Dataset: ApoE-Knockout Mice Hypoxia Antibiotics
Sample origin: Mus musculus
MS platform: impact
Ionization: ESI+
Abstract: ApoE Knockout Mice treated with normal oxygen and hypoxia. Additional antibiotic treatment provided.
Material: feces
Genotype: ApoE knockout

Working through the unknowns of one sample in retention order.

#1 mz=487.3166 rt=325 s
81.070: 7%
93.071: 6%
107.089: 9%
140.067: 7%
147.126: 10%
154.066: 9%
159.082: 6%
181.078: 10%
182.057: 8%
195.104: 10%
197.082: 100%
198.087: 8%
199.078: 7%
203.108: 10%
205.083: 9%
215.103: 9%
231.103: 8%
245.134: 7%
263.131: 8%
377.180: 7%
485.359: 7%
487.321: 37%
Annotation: Fragments with one fitting formula: 93.071 C7H9+, 81.070 C6H9+. No formula scored well. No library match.

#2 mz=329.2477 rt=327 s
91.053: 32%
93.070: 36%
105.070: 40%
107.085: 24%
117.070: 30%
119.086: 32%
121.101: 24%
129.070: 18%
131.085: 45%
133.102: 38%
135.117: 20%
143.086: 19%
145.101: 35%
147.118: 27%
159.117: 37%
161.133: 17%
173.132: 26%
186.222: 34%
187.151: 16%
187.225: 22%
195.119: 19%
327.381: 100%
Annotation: Tentatively the lipid FA 22:6 (C22H32O2, [M+H]+). Confidence 0.55.
Fragment ions: 93.070 C7H9+; 105.070 C8H9+; 107.085 C8H11+; 117.070 C9H9+; 119.086 C9H11+; 121.101 C9H13+; 129.070 C10H9+; 131.085 C10H11+; 133.102 C10H13+; 135.117 C10H15+; 143.086 C11H11+; 145.101 C11H13+; 147.118 C11H15+; 159.117 C12H15+; 161.133 C12H17+; 173.132 C13H17+

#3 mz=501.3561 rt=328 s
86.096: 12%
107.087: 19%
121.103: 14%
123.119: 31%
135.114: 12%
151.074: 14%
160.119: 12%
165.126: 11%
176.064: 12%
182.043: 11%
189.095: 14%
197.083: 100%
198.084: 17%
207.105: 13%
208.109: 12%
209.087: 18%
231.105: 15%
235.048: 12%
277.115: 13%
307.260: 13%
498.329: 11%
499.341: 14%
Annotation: Fragments with one fitting formula: 107.087 C8H11+, 86.096 C5H12N+. No formula scored well. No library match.

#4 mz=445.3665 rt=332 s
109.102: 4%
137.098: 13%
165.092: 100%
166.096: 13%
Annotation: C29H49O3+; most likely C29H48O3 as [M+H]+. No structure assigned. A better scan would help confirm this. Confidence 0.74.
Fragment ions: 109.102 C8H13+; 165.092 C10H13O2+

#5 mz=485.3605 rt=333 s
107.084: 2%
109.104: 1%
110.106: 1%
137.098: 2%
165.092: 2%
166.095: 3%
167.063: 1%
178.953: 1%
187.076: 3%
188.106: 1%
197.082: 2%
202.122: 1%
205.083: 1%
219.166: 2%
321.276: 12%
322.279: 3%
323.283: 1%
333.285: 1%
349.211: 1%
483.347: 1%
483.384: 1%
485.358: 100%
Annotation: Ion formula probably C29H50NaO4+. Another ion of the same compound would help confirm this. Confidence 0.69.
Fragment ions: 165.092 C10H13O2+; 187.076 C12H11O2+; 197.082 C10H13O4+; 205.083 C10H14NaO3+; 321.276 C19H38NaO2+; 485.358 C29H50NaO4+ precursor

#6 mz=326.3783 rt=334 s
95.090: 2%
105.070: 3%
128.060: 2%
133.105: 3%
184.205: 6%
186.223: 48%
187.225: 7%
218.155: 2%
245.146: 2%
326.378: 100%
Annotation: Tentatively Didecyl-dimethylammonium, CCCCCCCCCC[N+](C)(C)CCCCCCCCCC or a related isomer (C22H48N, [M]+). Class: Organonitrogen compounds. Confidence 0.58.
Structure candidates for C22H48N [M]+, most likely first: Didecyl-dimethylammonium, CCCCCCCCCC[N+](C)(C)CCCCCCCCCC: 58%; something else: 42%
Fragment ions: 186.223 C12H28N+; 326.378 C22H48N+ precursor

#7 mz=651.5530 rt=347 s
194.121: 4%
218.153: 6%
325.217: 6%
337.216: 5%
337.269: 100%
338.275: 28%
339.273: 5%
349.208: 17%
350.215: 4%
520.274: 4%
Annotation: The ion is C38H76NaO6+. A better scan would help confirm this. Confidence 0.93.
Fragment ions: 337.269 C19H38NaO3+

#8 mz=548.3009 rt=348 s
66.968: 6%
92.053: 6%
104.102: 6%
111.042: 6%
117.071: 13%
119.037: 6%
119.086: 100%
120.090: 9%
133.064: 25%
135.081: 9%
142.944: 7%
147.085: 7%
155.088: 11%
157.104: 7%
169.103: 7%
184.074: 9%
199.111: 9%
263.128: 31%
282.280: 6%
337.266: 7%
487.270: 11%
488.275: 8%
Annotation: Fragments with one fitting formula: 119.086 C9H11+, 117.071 C9H9+. No formula scored well. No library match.

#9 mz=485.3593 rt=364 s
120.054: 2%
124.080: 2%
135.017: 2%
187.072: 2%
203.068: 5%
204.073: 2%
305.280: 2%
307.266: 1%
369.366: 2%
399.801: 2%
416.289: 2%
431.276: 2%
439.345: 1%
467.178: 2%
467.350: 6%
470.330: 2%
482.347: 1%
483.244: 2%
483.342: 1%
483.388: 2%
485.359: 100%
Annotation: Ion formula probably C29H50NaO4+. Another ion of the same compound would help confirm this.

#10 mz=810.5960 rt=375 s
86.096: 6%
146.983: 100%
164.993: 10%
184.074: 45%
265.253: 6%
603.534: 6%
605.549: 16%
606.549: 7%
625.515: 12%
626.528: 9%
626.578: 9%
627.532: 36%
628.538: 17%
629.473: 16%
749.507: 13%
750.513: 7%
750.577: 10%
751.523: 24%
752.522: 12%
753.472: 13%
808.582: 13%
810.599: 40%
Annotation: Ion formula probably C46H85NO8P+. Class: Glycerophospholipids. A better scan would help confirm this. Confidence 0.90.
Fragment ions: 86.096 C5H12N+; 184.074 C5H15NO4P+; 265.253 C18H33O+; 603.534 C39H71O4+; 605.549 C39H73O4+; 606.549 C38H72NO4+; 750.577 C44H81NO6P+; 751.523 C43H76O8P+; 752.522 C42H75NO8P+; 810.599 C46H85NO8P+ precursor

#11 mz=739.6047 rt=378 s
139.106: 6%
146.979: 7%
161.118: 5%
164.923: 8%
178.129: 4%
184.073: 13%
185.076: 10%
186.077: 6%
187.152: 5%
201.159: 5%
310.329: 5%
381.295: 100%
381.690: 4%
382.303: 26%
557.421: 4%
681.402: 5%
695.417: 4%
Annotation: Ion formula probably C43H84N2O5P+. A better scan would help confirm this. Confidence 0.75.
Fragment ions: 184.073 C5H15NO4P+; 201.159 C10H21N2O2+

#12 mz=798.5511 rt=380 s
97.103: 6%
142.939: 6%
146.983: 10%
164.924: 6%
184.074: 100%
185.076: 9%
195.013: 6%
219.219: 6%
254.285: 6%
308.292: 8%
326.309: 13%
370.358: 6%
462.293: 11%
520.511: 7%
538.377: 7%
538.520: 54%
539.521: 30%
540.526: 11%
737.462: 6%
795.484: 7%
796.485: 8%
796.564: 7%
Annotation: Tentatively the lipid PI-Cer 34:0;O3 (C40H80NO12P, [M+H]+). A better scan would help confirm this. Confidence 0.69.
Fragment ions: 184.074 C5H15NO4P+; 195.013 C5H7O8+; 254.285 C17H36N+; 520.511 C34H66NO2+; 538.520 C34H68NO3+; 539.521 C38H67O+

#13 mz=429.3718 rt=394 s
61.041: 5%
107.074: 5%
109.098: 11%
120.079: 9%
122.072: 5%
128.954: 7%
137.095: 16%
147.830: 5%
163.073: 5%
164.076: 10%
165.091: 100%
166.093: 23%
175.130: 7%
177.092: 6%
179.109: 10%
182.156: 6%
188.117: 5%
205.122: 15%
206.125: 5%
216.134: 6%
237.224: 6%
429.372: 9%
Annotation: The ion is C29H49O2+. A better scan would help confirm this. Confidence 0.97.
Fragment ions: 137.095 C9H13O+; 165.091 C10H13O2+; 177.092 C11H13O2+; 205.122 C13H17O2+; 429.372 C29H49O2+ precursor

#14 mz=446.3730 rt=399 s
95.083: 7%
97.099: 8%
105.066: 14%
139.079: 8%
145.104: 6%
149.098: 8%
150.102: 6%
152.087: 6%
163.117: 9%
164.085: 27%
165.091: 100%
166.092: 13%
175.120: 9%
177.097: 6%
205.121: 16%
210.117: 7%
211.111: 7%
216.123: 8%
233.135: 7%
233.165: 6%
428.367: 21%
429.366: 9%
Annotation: No formula scored well. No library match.

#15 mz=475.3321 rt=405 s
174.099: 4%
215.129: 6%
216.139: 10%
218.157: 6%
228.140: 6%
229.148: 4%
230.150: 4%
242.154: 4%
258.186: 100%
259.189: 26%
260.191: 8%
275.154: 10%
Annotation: Ion formula probably C31H43N2O2+. A better scan would help confirm this. Confidence 0.68.
Fragment ions: 216.139 C14H18NO+; 228.140 C15H18NO+; 242.154 C16H20NO+; 258.186 C17H24NO+; 275.154 C19H19N2+

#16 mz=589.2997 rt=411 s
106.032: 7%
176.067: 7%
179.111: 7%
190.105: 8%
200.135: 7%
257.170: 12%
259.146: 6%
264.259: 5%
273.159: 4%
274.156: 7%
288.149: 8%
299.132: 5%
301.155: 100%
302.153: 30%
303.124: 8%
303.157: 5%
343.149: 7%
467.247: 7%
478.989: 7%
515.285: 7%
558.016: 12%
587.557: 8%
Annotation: Ion formula probably C33H41N4O6+. Class: Tetrapyrroles and derivatives. A better scan would help confirm this. Confidence 0.72.
Structure candidates for C33H40N4O6 [M+H]+, most likely first: CCC1=C(C)C(=Cc2[nH]c(Cc3[nH]c(C=C4NC(=O)C(C)=C4CC)c(C)c3CCC(=O)O)c(CCC(=O)O)c2C)NC1=O: 18%; CCC1=C(C)C(Cc2[nH]c(Cc3[nH]c(CC4=NC(=O)C(C)=C4CC)c(C)c3CCC(=O)O)c(CCC(=O)O)c2C)=NC1=O: 4%; CCc1c(CC2=NC(=O)C(CCC(=O)O)=C2C)[nH]c(Cc2[nH]c(CC3=NC(=O)C(CCC(=O)O)=C3C)c(C)c2CC)c1C: 3%; something else: 75%
Fragment ions: 176.067 C5H10N3O4+; 259.146 C15H19N2O2+; 273.159 C16H21N2O2+; 274.156 C15H20N3O2+; 288.149 C19H18N3+; 301.155 C17H21N2O3+

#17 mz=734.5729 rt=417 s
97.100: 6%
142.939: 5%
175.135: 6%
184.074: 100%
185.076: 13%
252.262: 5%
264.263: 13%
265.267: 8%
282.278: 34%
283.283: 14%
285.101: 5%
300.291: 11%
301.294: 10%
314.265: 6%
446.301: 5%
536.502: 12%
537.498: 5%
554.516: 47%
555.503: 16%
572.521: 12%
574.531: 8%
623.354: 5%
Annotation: Losses from the precursor: C6H10O5 to 572.521, C6H12O6 to 554.516. Fragments with one fitting formula: 97.100 C7H13+. No formula scored well. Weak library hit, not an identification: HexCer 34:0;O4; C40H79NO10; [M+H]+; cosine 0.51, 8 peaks. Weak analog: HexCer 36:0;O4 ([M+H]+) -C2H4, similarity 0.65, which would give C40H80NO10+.

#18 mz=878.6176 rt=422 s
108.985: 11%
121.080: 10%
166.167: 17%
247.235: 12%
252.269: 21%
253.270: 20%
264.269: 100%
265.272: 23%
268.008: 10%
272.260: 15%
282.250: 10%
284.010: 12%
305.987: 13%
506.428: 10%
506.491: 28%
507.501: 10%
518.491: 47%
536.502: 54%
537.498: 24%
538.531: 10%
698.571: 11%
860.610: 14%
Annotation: Tentatively the lipid Hex2Cer 34:1;O3 (C46H87NO14, [M+H]+). A better scan would help confirm this. Confidence 0.74.
Fragment ions: 252.269 C17H34N+; 264.269 C18H34N+; 268.008 C10H6NO8+; 272.260 C16H34NO2+; 284.010 C3H10NO14+; 506.491 C33H64NO2+; 518.491 C34H64NO2+; 536.502 C34H66NO3+; 698.571 C44H76NO5+; 860.610 C46H86NO13+

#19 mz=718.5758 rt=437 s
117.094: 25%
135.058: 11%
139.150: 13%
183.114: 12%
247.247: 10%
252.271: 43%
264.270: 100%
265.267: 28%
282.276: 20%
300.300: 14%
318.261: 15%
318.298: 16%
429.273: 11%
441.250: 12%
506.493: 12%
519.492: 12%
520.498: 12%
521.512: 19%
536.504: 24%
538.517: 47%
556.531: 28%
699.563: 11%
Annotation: Tentatively the lipid HexCer 34:0;O3 (C40H79NO9, [M+H]+). A better scan would help confirm this. Confidence 0.69.
Fragment ions: 264.270 C18H34N+; 318.298 C18H40NO3+; 506.493 C33H64NO2+; 521.512 C38H65+; 536.504 C34H66NO3+; 538.517 C34H68NO3+; 556.531 C34H70NO4+

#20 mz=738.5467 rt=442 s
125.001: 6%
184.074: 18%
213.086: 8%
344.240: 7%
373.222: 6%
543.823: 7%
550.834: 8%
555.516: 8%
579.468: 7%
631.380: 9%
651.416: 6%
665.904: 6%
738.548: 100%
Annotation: Ion formula probably C42H77NO7P+. A better scan would help confirm this.

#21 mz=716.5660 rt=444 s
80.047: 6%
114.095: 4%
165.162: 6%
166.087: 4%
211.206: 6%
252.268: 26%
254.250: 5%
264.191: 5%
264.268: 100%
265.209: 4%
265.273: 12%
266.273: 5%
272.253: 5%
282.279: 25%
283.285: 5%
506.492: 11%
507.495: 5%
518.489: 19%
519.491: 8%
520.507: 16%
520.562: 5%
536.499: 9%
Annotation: Tentatively the lipid HexCer 34:1;O3 (C40H77NO9, [M+H]+). Confidence 0.69.
Fragment ions: 166.087 C9H12NO2+; 211.206 C14H27O+; 252.268 C17H34N+; 254.250 C16H32NO+; 264.268 C18H34N+; 282.279 C18H36NO+; 506.492 C33H64NO2+; 520.507 C34H66NO2+

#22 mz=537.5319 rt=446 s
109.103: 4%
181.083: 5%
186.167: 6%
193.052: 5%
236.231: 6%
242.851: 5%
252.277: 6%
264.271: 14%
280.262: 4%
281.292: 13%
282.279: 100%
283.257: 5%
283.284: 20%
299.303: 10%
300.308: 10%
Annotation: Tentatively N-[2-(hexadecanoylamino)ethyl]hexadecanamide, CCCCCCCCCCCCCCCC(=O)NCCNC(=O)CCCCCCCCCCCCCCC or a related isomer (C34H68N2O2, [M+H]+). A better scan would help confirm this. Confidence 0.70.
Structure candidates for C34H68N2O2 [M+H]+, most likely first: N-[2-(hexadecanoylamino)ethyl]hexadecanamide, CCCCCCCCCCCCCCCC(=O)NCCNC(=O)CCCCCCCCCCCCCCC: 70%; something else: 30%
Fragment ions: 264.271 C18H34N+; 280.262 C18H34NO+; 282.279 C18H36NO+

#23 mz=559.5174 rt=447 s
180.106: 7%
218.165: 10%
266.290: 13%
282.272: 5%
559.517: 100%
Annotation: Ion formula probably C34H68N2NaO2+. Another ion of the same compound would help confirm this.

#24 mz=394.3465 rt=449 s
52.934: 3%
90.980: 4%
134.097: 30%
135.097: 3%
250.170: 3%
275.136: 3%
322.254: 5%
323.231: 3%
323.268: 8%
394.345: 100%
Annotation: Likely DODPA, CC(C)(C)CC(C)(C)c1ccc(Nc2ccc(C(C)(C)CC(C)(C)C)cc2)cc1 or a close isomer (C28H43N, [M+H]+). A better scan would help confirm this. Confidence 0.76.
Structure candidates for C28H43N [M+H]+, most likely first: DODPA, CC(C)(C)CC(C)(C)c1ccc(Nc2ccc(C(C)(C)CC(C)(C)C)cc2)cc1: 43%; CCCCCC(C)(C)c1ccc(Nc2ccc(C(C)(C)CCCCC)cc2)cc1: 12%; CCC(C)(C)C(C)(C)c1ccc(Nc2ccc(C(C)(C)C(C)(C)CC)cc2)cc1: 4%; CCCC(C)C(C)(C)c1ccc(Nc2ccc(C(C)(C)C(C)CCC)cc2)cc1: 3%; something else: 38%
Fragment ions: 134.097 C9H12N+; 322.254 C23H32N+; 394.345 C28H44N+ precursor
